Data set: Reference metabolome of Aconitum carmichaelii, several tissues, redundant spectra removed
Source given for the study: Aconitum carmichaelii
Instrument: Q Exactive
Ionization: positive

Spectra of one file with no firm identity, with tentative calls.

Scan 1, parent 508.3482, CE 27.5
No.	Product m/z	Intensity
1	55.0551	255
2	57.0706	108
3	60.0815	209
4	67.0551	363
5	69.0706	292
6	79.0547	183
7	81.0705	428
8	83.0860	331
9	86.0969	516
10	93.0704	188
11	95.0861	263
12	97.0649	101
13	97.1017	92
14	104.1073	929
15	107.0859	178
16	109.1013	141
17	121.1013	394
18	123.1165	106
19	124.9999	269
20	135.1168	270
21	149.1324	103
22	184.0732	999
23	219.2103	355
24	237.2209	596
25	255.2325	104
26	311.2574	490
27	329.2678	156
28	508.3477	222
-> By mass alone: 149.1324 C11H17+, 135.1168 C10H15+, 123.1165 C9H15+, 121.1013 C9H13+, 109.1013 C8H13+, 107.0859 C8H11+, 104.1073 C5H14NO+, 97.1017 C7H13+, 97.0649 C6H9O+, 95.0861 C7H11+, 93.0704 C7H9+, 86.0969 C5H12N+, 83.0860 C6H11+, 81.0705 C6H9+, 79.0547 C6H7+, 69.0706 C5H9+, 60.0815 C3H10N+, 57.0706 C4H9+. Commonly read as 104.1073 (choline), though other structures fit.

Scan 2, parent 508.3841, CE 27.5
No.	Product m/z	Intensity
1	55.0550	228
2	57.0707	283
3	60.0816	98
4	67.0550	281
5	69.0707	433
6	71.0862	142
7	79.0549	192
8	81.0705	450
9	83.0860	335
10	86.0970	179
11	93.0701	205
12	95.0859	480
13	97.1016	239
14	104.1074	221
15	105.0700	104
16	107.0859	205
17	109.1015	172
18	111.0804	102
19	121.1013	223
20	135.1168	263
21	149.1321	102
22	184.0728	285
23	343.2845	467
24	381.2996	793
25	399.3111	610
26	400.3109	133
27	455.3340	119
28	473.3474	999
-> Losses from the precursor: H2O + NH3 to 473.3474. Formula candidates: C26H54NO8+ 0.76. If C26H54NO8+: main product ions: 473.3474 C26H49O7+, 399.3111 C23H43O5+, 381.2996 C23H41O4+, 343.2845 C20H39O4+, 149.1321 C11H17+, 135.1168 C10H15+, 121.1013 C9H13+, 111.0804 C7H11O+, 109.1015 C8H13+, 107.0859 C8H11+, 105.0700 C8H9+, 97.1016 C7H13+, 95.0859 C7H11+, 93.0701 C7H9+, 83.0860 C6H11+, 81.0705 C6H9+, 79.0549 C6H7+, 71.0862 C5H11+, 69.0707 C5H9+, 67.0550 C5H7+, 57.0707 C4H9+, 55.0550 C4H7+.

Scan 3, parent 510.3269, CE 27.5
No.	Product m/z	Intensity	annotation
1	56.0502	84	C3H6N+
2	58.0659	287	C3H8N+
3	60.0452	999	C2H6NO+
4	67.0550	155	C5H7+
5	69.0342	88	C4H5O+
6	79.0548	159	C6H7+
7	81.0705	150	C6H9+
8	85.0289	195	C4H5O2+
9	91.0547	164	C7H7+
10	93.0704	119	C7H9+
11	95.0858	106	C7H11+
12	105.0702	106	C8H9+
13	107.0494	115	C7H7O+
14	108.0810	155	C7H10N+
15	122.0966	80	C8H12N+
16	129.0700	106	C10H9+
17	131.0853	84	C10H11+
18	152.1068	115	C9H14NO+
19	155.0853	80	C12H11+
20	312.2532	93	C18H34NO3+ (loss of C6H14O7)
21	330.2630	336	C18H36NO4+ (loss of C6H12O6)
22	348.2739	813	C18H38NO5+ (loss of C6H10O5)
23	354.2066	93
24	386.2319	186
25	390.2269	208
26	418.2580	504
27	450.2852	164
28	492.3058	177
-> Ion formula probably C24H48NO10+.

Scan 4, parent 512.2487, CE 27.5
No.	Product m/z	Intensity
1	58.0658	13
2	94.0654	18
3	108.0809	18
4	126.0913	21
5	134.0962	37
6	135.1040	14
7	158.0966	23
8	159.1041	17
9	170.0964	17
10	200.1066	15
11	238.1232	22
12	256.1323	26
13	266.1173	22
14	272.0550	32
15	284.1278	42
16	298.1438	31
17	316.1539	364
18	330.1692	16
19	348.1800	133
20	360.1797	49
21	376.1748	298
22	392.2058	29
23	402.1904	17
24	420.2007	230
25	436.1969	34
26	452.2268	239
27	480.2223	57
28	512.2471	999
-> Losses from the precursor: CH4O to 480.2223, C2H4O2 to 452.2268. Formula candidates: C25H38NO10+ 0.86. If C25H38NO10+: fragments: 480.2223 C24H34NO9+, 452.2268 C23H34NO8+, 436.1969 C22H30NO8+, 420.2007 C22H30NO7+, 402.1904 C22H28NO6+, 392.2058 C21H30NO6+, 376.1748 C20H26NO6+, 360.1797 C20H26NO5+, 348.1800 C19H26NO5+, 330.1692 C19H24NO4+, 316.1539 C18H22NO4+, 272.0550 C14H10NO5+, 266.1173 C17H16NO2+, 256.1323 C16H18NO2+, 238.1232 C16H16NO+, 200.1066 C13H14NO+, 170.0964 C12H12N+, 158.0966 C11H12N+.

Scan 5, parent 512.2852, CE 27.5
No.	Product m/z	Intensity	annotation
1	58.0658	13	C3H8N+
2	70.0659	11	C4H8N+
3	88.0761	19	C4H10NO+
4	91.0546	17	C7H7+
5	93.0703	10
6	94.0654	21	C6H8N+
7	108.0810	17	C7H10N+
8	129.0699	15	C10H9+
9	138.0916	10
10	140.1069	23	C8H14NO+
11	143.0858	10
12	155.0858	13	C12H11+
13	186.1275	115	C13H16N+
14	199.1360	10
15	231.1614	73	C15H21NO+•
16	328.1887	31	C17H28O6+•
17	338.1746	25
18	356.1852	45
19	360.1791	16
20	360.2171	66	C21H30NO4+ (loss of C5H12O5)
21	388.2115	40
22	392.2030	11
23	392.2454	49	C22H34NO5+ (loss of C4H8O4)
24	420.2376	179	C23H34NO6+ (loss of C3H8O3)
25	452.2638	265	C24H38NO7+ (loss of C2H4O2)
26	453.2678	14
27	480.2595	13	C25H38NO8+ (loss of CH4O)
28	512.2852	999	precursor
-> Ion formula probably C26H42NO9+. Class: Prenol lipids.
Candidates for C26H41NO9 [M+H]+, with the chance of each: 19% CCN1CC2(COC)C(O)CC(OC(C)=O)C34C5CC6C(OC)CC(O)(C5C6O)C(O)(C(OC)C23)C14 | 81% something else

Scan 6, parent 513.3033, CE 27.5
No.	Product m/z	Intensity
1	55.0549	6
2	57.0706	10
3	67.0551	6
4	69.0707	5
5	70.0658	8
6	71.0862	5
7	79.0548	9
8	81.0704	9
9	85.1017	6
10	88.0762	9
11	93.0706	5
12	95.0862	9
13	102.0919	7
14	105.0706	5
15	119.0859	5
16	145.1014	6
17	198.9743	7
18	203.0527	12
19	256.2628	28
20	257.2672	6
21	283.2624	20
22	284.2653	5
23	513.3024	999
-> By mass alone: 145.1014 C11H13+, 119.0859 C9H11+, 105.0706 C8H9+, 102.0919 C5H12NO+, 95.0862 C7H11+, 93.0706 C7H9+, 88.0762 C4H10NO+, 85.1017 C6H13+, 81.0704 C6H9+, 79.0548 C6H7+, 71.0862 C5H11+, 70.0658 C4H8N+, 69.0707 C5H9+, 57.0706 C4H9+, 55.0549 C4H7+. Commonly read as 70.0658 (proline immonium), though other structures fit.

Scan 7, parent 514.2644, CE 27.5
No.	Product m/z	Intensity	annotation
1	58.0659	18	C3H8N+
2	70.0659	47	C4H8N+
3	79.0548	18	C6H7+
4	85.0291	33	C4H5O2+
5	91.0547	20	C7H7+
6	105.0339	20	C7H5O+
7	107.0858	26	C8H11+
8	112.0758	22	C6H10NO+
9	129.0699	29	C10H9+
10	137.0597	21	C8H9O2+
11	140.0706	24	C7H10NO2+
12	153.0910	20	C9H13O2+
13	155.0858	17	C12H11+
14	171.1015	31	C9H15O3+
15	179.0857	17	C14H11+
16	185.1175	19	C10H17O3+
17	202.1224	19	C13H16NO+
18	203.1274	37	C10H19O4+
19	360.1779	17
20	394.2202	30
21	404.2065	27	C22H30NO6+ (loss of C3H10O4)
22	418.2245	39	C23H32NO6+ (loss of C2H8O4)
23	422.2135	28
24	436.2332	44	C23H34NO7+ (loss of C2H6O3)
25	454.2424	218	C23H36NO8+ (loss of C2H4O2)
26	482.2390	25	C24H36NO9+ (loss of CH4O)
27	496.2660	38
28	514.2646	999	precursor
-> Likely formula C25H39NO10 ([M+H]+, ion C25H40NO10+).

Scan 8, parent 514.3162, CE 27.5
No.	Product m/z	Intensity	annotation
1	57.0707	58	C4H9+
2	58.0660	20	C3H8N+
3	79.0549	16	C6H7+
4	91.0546	20	C7H7+
5	93.0704	18	C7H9+
6	105.0702	43	C8H9+
7	119.0854	20	C9H11+
8	129.0701	16	C10H9+
9	131.0852	22	C10H11+
10	143.0860	24	C11H11+
11	155.0854	25	C12H11+
12	158.0964	66	C11H12N+
13	160.1121	31	C11H14N+
14	169.1016	18	C13H13+
15	179.0855	14	C14H11+
16	181.1016	16	C14H13+
17	185.1327	19	C14H17+
18	195.1165	27	C15H15+
19	221.1326	15	C17H17+
20	296.2007	50	C20H26NO+
21	306.1861	21	C21H24NO+
22	324.1953	135	C21H26NO2+ (loss of C9H18O4)
23	342.2060	18	C21H28NO3+ (loss of C9H16O3)
24	398.2681	78	C25H36NO3+ (loss of C5H8O3)
25	412.2480	22	C25H34NO4+ (loss of C5H10O2)
26	426.2634	347	C26H36NO4+ (loss of C4H8O2)
27	427.2678	25
28	514.3165	999	precursor
-> Ion formula probably C30H44NO6+.

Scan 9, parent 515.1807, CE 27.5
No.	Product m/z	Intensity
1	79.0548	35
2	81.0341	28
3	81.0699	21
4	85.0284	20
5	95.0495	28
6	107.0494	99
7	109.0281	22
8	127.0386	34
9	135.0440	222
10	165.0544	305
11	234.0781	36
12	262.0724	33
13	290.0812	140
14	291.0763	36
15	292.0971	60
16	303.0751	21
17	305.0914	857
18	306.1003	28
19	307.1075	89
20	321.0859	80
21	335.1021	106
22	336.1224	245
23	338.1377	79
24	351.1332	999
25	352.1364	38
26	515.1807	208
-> By mass alone: 107.0494 C7H7O+. Formula candidates: C29H27N2O7+ 0.25.

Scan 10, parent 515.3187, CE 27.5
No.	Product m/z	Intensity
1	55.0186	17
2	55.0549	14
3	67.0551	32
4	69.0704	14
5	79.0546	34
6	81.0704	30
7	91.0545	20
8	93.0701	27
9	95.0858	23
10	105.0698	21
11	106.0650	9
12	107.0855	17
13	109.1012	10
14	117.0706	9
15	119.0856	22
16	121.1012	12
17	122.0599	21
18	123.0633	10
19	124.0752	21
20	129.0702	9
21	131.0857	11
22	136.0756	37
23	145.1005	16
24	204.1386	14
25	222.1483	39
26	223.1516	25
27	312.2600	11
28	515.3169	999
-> By mass alone: 136.0756 C8H10NO+, 131.0857 C10H11+, 129.0702 C10H9+, 121.1012 C9H13+, 119.0856 C9H11+, 117.0706 C9H9+, 109.1012 C8H13+, 107.0855 C8H11+, 106.0650 C7H8N+, 105.0698 C8H9+, 95.0858 C7H11+, 93.0701 C7H9+, 91.0545 C7H7+, 81.0704 C6H9+, 79.0546 C6H7+, 69.0704 C5H9+, 55.0549 C4H7+, 55.0186 C3H3O+. Commonly read as 136.0756 (tyrosine immonium), 91.0545 (benzyl or tropylium), though other structures fit.

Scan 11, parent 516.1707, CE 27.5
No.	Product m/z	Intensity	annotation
1	69.0343	93	C4H5O+
2	85.0289	288	C4H5O2+
3	93.0339	66	C6H5O+
4	97.0291	81	C5H5O2+
5	111.0442	54	C6H7O2+
6	121.0280	63	C7H5O2+
7	127.0389	49	C6H7O3+
8	134.0236	158	C7H4NO2+
9	138.0551	95	C7H8NO2+
10	166.0498	513	C8H8NO3+
11	192.0288	452	C9H6NO4+
12	194.0446	340	C9H8NO4+
13	198.0552	46	C12H8NO2+
14	198.0760	255	C9H12NO4+
15	215.0570	84
16	230.0810	148	C13H12NO3+
17	242.0809	112	C14H12NO3+
18	243.0525	46
19	244.0605	106	C13H10NO4+
20	248.0914	50	C13H14NO4+
21	258.0759	209	C14H12NO4+
22	268.0605	102	C15H10NO4+
23	276.0861	87	C14H14NO5+
24	286.0706	846
25	304.0811	999	C15H14NO6+
26	318.0965	190	C16H16NO6+ (loss of C6H14O7)
27	322.0917	48	C15H16NO7+ (loss of C7H14O6)
28	336.1071	171	C16H18NO7+ (loss of C6H12O6)
-> Ion formula probably C22H30NO13+.

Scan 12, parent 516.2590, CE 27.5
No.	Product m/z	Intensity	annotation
1	91.0548	22	C7H7+
2	105.0703	34	C8H9+
3	119.0857	17	C9H11+
4	131.0854	25	C10H11+
5	143.0855	30	C11H11+
6	144.0804	30	C10H10N+
7	146.0967	16	C10H12N+
8	155.0857	29	C12H11+
9	165.0699	15	C13H9+
10	167.0853	15	C13H11+
11	179.0852	30	C14H11+
12	181.1008	21	C14H13+
13	192.0935	15	C15H12+•
14	193.1012	45	C15H13+
15	194.1087	15	C15H14+•
16	207.1167	31	C16H15+
17	209.1325	37	C16H17+
18	219.1175	21	C17H15+
19	235.1478	18	C18H19+
20	262.1593	24	C19H20N+
21	280.1692	50	C19H22NO+
22	290.1534	16	C20H20NO+
23	308.1643	42	C20H22NO2+
24	326.1751	25	C20H24NO3+ (loss of C8H14O5)
25	368.1860	27	C22H26NO4+ (loss of C6H12O4)
26	428.2056	48	C24H30NO6+ (loss of C4H8O2)
27	446.2167	27	C24H32NO7+ (loss of C4H6O)
28	516.2578	999	precursor
-> Ion formula probably C28H38NO8+.

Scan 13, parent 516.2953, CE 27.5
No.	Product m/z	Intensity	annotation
1	57.0707	56	C4H9+
2	74.0607	17	C3H8NO+
3	79.0550	12	C6H7+
4	91.0546	18	C7H7+
5	93.0703	14	C7H9+
6	105.0703	21	C8H9+
7	110.0601	13	C6H8NO+
8	131.0857	13	C10H11+
9	143.0854	14	C11H11+
10	146.0963	13	C10H12N+
11	155.0853	22	C12H11+
12	158.0962	50	C11H12N+
13	162.0908	13	C10H12NO+
14	174.0912	58	C11H12NO+
15	176.1067	25	C11H14NO+
16	181.1009	18	C14H13+
17	193.1008	13	C15H13+
18	195.1167	30	C15H15+
19	221.1333	14	C17H17+
20	294.1850	25	C20H24NO+
21	312.1953	41	C20H26NO2+
22	322.1795	35	C21H24NO2+ (loss of C8H18O5)
23	340.1902	123	C21H26NO3+ (loss of C8H16O4)
24	358.2002	22	C21H28NO4+ (loss of C8H14O3)
25	414.2682	61
26	442.2584	239	C26H36NO5+ (loss of C3H6O2)
27	443.2609	13
28	516.2955	999	precursor
-> Ion formula probably C29H42NO7+.

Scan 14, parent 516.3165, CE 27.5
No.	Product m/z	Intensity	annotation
1	81.0704	225	C6H9+
2	85.0290	128	C4H5O2+
3	91.0547	143	C7H7+
4	93.0702	156	C7H9+
5	95.0859	502	C7H11+
6	105.0701	234	C8H9+
7	107.0858	124	C8H11+
8	109.1013	98	C8H13+
9	119.0857	206	C9H11+
10	121.1012	145	C9H13+
11	131.0855	137	C10H11+
12	133.1009	146	C10H13+
13	145.1011	197	C11H13+
14	147.1167	225	C11H15+
15	159.1166	173	C12H15+
16	161.1327	116	C12H17+
17	173.1325	105	C13H17+
18	189.1639	118	C14H21+
19	199.1472	98
20	227.1787	150	C17H23+
21	255.2104	350	C19H27+
22	273.2207	674	C19H29O+
23	283.2057	102	C20H27O+
24	291.2314	980	C19H31O2+
25	301.2157	999
26	319.2267	209	C20H31O3+ (loss of C6H15NO6)
27	340.1899	145	C18H28O6+•
28	442.2581	242
-> Ion formula probably C26H46NO9+.
Candidates for C26H42O9 [M+NH4]+, with the chance of each: 9% andrographatoside, C=C1CCC2C(C)(C(=O)OC3OC(CO)C(O)C(O)C3O)CCCC2(C)C1CCC(=CCO)CO | 7% CC1C2CCC3C4(C)CCCC(C)(C(=O)OC5OC(CO)C(O)C(O)C5O)C4CC(O)C3(C2)C1O | 5% CC1(CCOC2OC(CO)C(O)C(O)C2O)CCC2C(C=O)(CC3C(C)(C(=O)O)CCCC23C)C1 | 79% something else

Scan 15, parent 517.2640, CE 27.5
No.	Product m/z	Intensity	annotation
1	69.0341	67	C4H5O+
2	69.0705	34
3	71.0498	48	C4H7O+
4	79.0550	39
5	81.0339	34
6	81.0705	58	C6H9+
7	85.0291	98	C4H5O2+
8	91.0547	43	C7H7+
9	105.0703	72	C8H9+
10	107.0856	163	C8H11+
11	109.0651	54	C7H9O+
12	109.1016	62	C8H13+
13	119.0859	34
14	121.1015	86	C9H13+
15	131.0859	32
16	133.1011	999	C10H13+
17	135.0802	99	C9H11O+
18	137.0599	50	C8H9O2+
19	137.0960	532	C9H13O+
20	145.0283	73	C9H5O2+
21	149.1320	118	C11H17+
22	173.1327	53	C13H17+
23	177.0546	102	C10H9O3+
24	180.0649	208
25	191.1428	522	C13H19O+
26	209.1537	259	C13H21O2+
27	324.1056	42
28	517.2612	109	precursor
-> [M+H]+ of C25H40O11; a weak lead is Gusanlungionoside A, CC1=CC(=O)CC(C)(C)C1C=CC(C)OC1OC(CO)C(O)C(O)C1OC1OC(C)C(O)C(O)C1O or something close to it.
